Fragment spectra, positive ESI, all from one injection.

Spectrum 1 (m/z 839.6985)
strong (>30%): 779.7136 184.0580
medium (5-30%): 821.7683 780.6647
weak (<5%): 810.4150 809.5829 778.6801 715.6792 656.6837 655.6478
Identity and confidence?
Tentative composition C49H96N2O6P+. This scan alone may not settle the call. Some main peaks are unassigned, so the spectrum may be mixed. RT = 23.3 min

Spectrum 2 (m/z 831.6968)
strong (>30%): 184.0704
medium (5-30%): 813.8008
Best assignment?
Tentative composition C47H96N2O7P+. This scan alone may not settle the call. RT = 22.5 min

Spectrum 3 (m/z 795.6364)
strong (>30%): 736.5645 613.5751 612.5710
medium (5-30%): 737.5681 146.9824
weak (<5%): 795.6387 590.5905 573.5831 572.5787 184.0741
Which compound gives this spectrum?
C44H89N2NaO6P+; most likely C44H89N2O6P as [M+Na]+. No structure assigned. RT = 22.7 min.
Peaks:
  m/z 146.9824 C2H5NaO4P+
  m/z 736.5645 C41H80NNaO6P+ loss of C3H9N
  m/z 795.6387 precursor

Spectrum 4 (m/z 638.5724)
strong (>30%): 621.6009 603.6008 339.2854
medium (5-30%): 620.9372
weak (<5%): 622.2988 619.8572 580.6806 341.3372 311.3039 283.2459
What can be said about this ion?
Reads as inorganic or metal-containing ion. RT = 23.4 min

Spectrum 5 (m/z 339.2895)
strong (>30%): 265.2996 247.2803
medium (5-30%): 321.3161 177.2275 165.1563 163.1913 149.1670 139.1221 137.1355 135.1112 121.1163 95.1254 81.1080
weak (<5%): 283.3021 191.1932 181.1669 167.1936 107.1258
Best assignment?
The ion is C21H39O3+. This scan alone may not settle the call. RT = 23.4 min

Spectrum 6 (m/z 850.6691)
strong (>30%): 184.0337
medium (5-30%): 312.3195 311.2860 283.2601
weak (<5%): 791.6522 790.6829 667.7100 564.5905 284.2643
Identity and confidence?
Tentative composition C50H93NO7P+. This scan alone may not settle the call. Some main peaks are unassigned, so the spectrum may be mixed. RT = 22.9 min

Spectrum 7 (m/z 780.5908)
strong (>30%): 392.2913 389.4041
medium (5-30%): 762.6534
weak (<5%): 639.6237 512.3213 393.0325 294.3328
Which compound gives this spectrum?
Tentative composition C45H83NO7P+. RT = 22.8 min.
Peaks:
  m/z 392.2913 C20H43NO4P+

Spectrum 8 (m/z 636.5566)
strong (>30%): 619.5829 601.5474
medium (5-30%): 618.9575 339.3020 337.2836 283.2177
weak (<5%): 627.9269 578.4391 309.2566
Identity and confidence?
The ion is C39H74NO5+. This scan alone may not settle the call. RT = 22.6 min

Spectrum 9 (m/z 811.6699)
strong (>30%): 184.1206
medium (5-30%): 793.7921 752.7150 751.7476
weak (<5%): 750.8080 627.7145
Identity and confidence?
Probably SM 42:3;O2, C47H91N2O6P, as [M+H]+. This scan alone may not settle the call. RT = 22.5 min

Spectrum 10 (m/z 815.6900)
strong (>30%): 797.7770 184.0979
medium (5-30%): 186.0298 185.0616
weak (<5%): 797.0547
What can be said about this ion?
Tentatively the lipid SM 42:2;O2 (C47H93N2O6P, [M+H]+). What was isolated is the M+2 isotope of that ion. RT = 23.4 min

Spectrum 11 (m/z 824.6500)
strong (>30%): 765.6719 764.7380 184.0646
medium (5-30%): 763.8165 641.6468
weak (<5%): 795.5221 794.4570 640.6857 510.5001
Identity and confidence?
Tentative composition C48H91NO7P+. This scan alone may not settle the call. RT = 22.6 min

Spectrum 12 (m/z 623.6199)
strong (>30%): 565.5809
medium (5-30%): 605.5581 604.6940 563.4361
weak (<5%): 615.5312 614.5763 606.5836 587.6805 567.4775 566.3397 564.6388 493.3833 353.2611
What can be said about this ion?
Reads as inorganic or metal-containing ion. This scan alone may not settle the call. RT = 22.8 min

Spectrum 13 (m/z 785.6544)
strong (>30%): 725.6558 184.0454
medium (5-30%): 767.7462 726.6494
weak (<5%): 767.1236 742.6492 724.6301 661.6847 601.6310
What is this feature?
Tentative composition C45H90N2O6P+. RT = 22.5 min

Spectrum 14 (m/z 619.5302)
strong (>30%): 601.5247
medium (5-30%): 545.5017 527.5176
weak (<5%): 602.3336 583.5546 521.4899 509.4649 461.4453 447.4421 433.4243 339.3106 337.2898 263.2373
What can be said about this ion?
The ion is C39H71O5+. This scan alone may not settle the call. RT = 22.5 min

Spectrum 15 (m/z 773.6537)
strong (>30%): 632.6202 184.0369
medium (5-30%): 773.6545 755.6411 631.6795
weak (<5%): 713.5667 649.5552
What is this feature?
Probably PE-Cer 42:1;O2, C44H89N2O6P, as [M+H]+. RT = 22.4 min.
Peaks:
  m/z 184.0369 C4H11NO5P+
  m/z 755.6411 C44H88N2O5P+ loss of H2O
  m/z 773.6545 precursor

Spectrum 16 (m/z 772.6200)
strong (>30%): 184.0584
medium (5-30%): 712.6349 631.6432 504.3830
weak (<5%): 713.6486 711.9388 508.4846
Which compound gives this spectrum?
Tentative composition C44H87NO7P+. This scan alone may not settle the call. RT = 22.7 min

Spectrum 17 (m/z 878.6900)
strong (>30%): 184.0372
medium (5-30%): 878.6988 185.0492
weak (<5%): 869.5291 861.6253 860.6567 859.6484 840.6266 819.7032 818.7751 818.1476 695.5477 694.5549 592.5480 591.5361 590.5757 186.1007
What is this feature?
Tentatively the lipid PC O-44:6 (C52H94NO7P, [M+H]+). What was isolated is the M+2 isotope of that ion. RT = 23.1 min

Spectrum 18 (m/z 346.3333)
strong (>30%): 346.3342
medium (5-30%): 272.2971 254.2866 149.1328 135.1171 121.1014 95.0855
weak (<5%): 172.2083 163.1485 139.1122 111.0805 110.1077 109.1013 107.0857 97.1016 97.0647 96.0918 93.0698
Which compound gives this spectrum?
Low-mass fragments fit 139.1122 C9H15O+, 135.1171 C10H15+, 121.1014 C9H13+, 111.0805 C7H11O+, 109.1013 C8H13+, 107.0857 C8H11+, 97.1016 C7H13+, 95.0855 C7H11+, 93.0698 C7H9+. Candidate ion formulas, none certain: C20H44NO3+ (score 0.22, explains 70%). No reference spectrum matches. RT = 22.7 min

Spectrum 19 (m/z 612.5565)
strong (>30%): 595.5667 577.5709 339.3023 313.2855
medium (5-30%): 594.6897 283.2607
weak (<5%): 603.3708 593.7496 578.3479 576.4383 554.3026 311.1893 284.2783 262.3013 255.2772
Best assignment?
Tentative composition C37H74NO5+. Some main peaks are unassigned, so the spectrum may be mixed. RT = 23.3 min

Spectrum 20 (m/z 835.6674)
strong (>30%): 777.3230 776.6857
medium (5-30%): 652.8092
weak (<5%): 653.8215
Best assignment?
The ion is C47H93N2NaO6P+. This scan alone may not settle the call. Some main peaks are unassigned, so the spectrum may be mixed. RT = 23.1 min

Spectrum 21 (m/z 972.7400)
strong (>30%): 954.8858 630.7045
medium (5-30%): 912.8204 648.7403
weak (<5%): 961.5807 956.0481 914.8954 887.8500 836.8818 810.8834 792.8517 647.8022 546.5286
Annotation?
Tentative composition C54H102NO13+. This scan alone may not settle the call. RT = 23.0 min

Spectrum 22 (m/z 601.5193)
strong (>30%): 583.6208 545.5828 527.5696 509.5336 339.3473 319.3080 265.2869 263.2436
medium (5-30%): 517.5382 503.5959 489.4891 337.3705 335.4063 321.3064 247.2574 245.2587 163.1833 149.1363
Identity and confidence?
Tentative composition C39H69O4+. RT = 22.5 min

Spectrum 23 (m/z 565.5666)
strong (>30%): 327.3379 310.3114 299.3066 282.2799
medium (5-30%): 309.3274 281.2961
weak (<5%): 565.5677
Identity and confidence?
[M+H]+ of C36H72N2O2; probably N-[2-(hexadecanoylamino)ethyl]octadecanamide, CCCCCCCCCCCCCCCCCC(=O)NCCNC(=O)CCCCCCCCCCCCCCC or a near isomer. RT = 22.8 min.
Candidates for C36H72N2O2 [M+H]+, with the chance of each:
  73% N-[2-(hexadecanoylamino)ethyl]octadecanamide, CCCCCCCCCCCCCCCCCC(=O)NCCNC(=O)CCCCCCCCCCCCCCC
  27% other
Peaks:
  m/z 281.2961 C18H37N2+
  m/z 282.2799 C18H36NO+
  m/z 299.3066 C18H39N2O+
  m/z 309.3274 C20H41N2+
  m/z 310.3114 C20H40NO+
  m/z 327.3379 C20H43N2O+
  m/z 565.5677 precursor

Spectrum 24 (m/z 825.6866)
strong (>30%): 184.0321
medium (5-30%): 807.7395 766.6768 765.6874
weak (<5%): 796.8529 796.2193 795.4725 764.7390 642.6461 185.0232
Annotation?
Tentatively the lipid SM 43:3;O2 (C48H93N2O6P, [M+H]+). This scan alone may not settle the call. RT = 22.8 min

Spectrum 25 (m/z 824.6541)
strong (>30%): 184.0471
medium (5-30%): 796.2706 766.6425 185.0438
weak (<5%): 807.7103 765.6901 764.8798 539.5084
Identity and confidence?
Tentative composition C48H91NO7P+. Some main peaks are unassigned, so the spectrum may be mixed. RT = 23.0 min

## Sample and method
Mass spectrometer: LTQ Velos ETD
Study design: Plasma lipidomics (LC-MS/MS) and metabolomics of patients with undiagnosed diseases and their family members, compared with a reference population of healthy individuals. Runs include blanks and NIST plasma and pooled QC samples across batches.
Sample metadata: method: LC-MS/MS lipidomics, positive mode; run type: pooled QC
Data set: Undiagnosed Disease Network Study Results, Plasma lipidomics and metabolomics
